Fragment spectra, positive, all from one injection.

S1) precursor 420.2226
strong (>30%): 163.113 283.153 [C15H23O5+]
medium (5-30%): 121.100 145.101 [C11H13+] 177.109 223.134 [C13H19O3+] 241.144 [C13H21O4+] 284.153 343.175 [C17H27O7+ loss of C2H7NO2] 344.172 [C16H26NO7+ loss of C3H8O2]
Result: Likely formula C19H30O9 ([M+NH4]+, ion C19H34NO9+). Retention 4.2 min.
Structure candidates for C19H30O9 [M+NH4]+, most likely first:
  CCC(OC(C)=O)C(C)C1OC(OC(C)=O)(C(=O)OC)CC(OC(C)=O)C1C: 0.06
  CCC(OC(C)=O)C(OC(C)=O)C1OC(C)(C(=O)OC)CC(OC(C)=O)C1C: 0.04
  CCC(OC(C)=O)C(OC(C)=O)C1OC(OC(C)=O)(C(=O)OC)CC(C)C1C: 0.03
  other: 0.87

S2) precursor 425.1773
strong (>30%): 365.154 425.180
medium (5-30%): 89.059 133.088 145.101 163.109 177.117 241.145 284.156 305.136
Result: Ion formula probably C19H30NaO9+. Another ion of the same compound would help confirm this. Retention 4.2 min.

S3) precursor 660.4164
strong (>30%): 229.144 [C12H21O4+] 660.416 [precursor]
medium (5-30%): 87.042 89.057 133.084 230.146 273.169 [C14H25O5+] 317.195 [C16H29O6+] 625.371 643.380
Result: Ion formula probably C30H62NO14+. This scan alone may not settle the call. Retention 4.2 min.

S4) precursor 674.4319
strong (>30%): 199.133 [C11H19O3+] 674.432
medium (5-30%): 89.059 [C4H9O2+] 133.086 177.114 200.138 639.391 [C31H59O13+ loss of H2O + NH3]
weak (<5%): 221.141 640.401 672.428
Result: Ion formula probably C31H64NO14+. Retention 4.2 min.

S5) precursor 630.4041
strong (>30%): 199.134 [C14H17N+•] 630.406 [precursor]
medium (5-30%): 89.059 [C4H9O2+] 133.084 177.112 188.102 200.134 221.139 595.365 [C29H55O12+ loss of H2O + NH3]
weak (<5%): 102.069
Result: Ion formula probably C29H60NO13+. Retention 4.2 min.

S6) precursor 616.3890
strong (>30%): 133.084 229.143 [C12H21O4+] 616.391 [precursor]
medium (5-30%): 89.059 [C4H9O2+] 230.146 245.936 269.937 287.950 317.194 [C16H29O6+] 540.004
Result: Likely formula C28H54O13 ([M+NH4]+, ion C28H58NO13+). This scan alone may not settle the call. Retention 4.2 min.

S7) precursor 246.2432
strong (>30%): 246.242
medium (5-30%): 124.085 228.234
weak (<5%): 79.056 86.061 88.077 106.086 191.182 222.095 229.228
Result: Ion formula C14H32NO2+; adduct and structure open. This scan alone may not settle the call. Retention 4.2 min.

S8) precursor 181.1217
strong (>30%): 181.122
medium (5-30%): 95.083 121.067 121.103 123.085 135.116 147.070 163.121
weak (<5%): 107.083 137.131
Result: Likely formula C11H16O2 ([M+H]+, ion C11H17O2+). Retention 4.2 min.

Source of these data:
Organism or sample type: Homo sapiens
Acquired on: maXis
Preparation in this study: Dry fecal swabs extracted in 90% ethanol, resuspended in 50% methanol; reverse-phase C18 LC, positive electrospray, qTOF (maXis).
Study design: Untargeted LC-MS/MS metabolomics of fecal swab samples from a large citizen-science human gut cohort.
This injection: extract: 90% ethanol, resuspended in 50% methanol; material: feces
Dataset: AmericanGut3K dataset
